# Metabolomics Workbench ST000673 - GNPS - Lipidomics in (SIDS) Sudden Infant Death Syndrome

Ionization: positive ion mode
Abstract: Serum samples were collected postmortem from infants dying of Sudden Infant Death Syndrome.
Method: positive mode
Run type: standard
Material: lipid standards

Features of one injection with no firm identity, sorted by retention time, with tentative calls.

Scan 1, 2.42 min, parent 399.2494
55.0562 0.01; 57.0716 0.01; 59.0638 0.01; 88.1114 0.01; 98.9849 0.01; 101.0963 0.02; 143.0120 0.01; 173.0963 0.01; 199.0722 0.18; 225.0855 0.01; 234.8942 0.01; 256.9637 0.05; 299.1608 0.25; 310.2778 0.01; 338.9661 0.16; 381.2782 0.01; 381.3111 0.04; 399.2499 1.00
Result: Likely Tri(butoxyethyl)phosphate, CCCCOCCOP(=O)(OCCOCCCC)OCCOCCCC or a close isomer (C18H39O7P, [M+H]+).
Annotated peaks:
m/z 399.2499 C18H40O7P+ precursor
m/z 299.1608 C12H28O6P+
m/z 199.0722 C6H16O5P+
m/z 101.0963 C6H13O+
m/z 98.9849 H4O4P+
Possible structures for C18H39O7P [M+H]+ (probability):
Tri(butoxyethyl)phosphate, CCCCOCCOP(=O)(OCCOCCCC)OCCOCCCC, p=0.40
something else, p=0.60

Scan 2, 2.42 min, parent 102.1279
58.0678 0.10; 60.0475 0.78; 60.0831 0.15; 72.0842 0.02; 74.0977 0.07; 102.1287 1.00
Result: Best ion formula, uncertain: C6H16N+.

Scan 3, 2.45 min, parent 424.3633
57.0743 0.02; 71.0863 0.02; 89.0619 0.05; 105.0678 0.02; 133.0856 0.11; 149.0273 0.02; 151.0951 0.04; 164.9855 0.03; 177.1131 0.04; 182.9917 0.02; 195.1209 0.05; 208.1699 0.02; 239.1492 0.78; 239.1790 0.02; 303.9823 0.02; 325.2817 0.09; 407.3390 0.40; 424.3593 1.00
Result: Tentatively Laureth-5, CCCCCCCCCCCCOCCOCCOCCOCCOCCO or a related isomer (C22H46O6, [M+NH4]+). Class: Organooxygen compounds. A better scan would help confirm this.
Annotated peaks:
m/z 424.3593 C22H50NO6+ precursor
m/z 239.1492 C10H23O6+
m/z 195.1209 C8H19O5+
m/z 151.0951 C6H15O4+
Possible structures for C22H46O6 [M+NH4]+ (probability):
Laureth-5, CCCCCCCCCCCCOCCOCCOCCOCCOCCO, p=0.67
CCCCCCCCC(C)CCOCCOCCOCCOCCOCCO, p=0.03
CCCCCCCCCCC(C)OCCOCCOCCOCCOCCO, p=0.03
something else, p=0.27
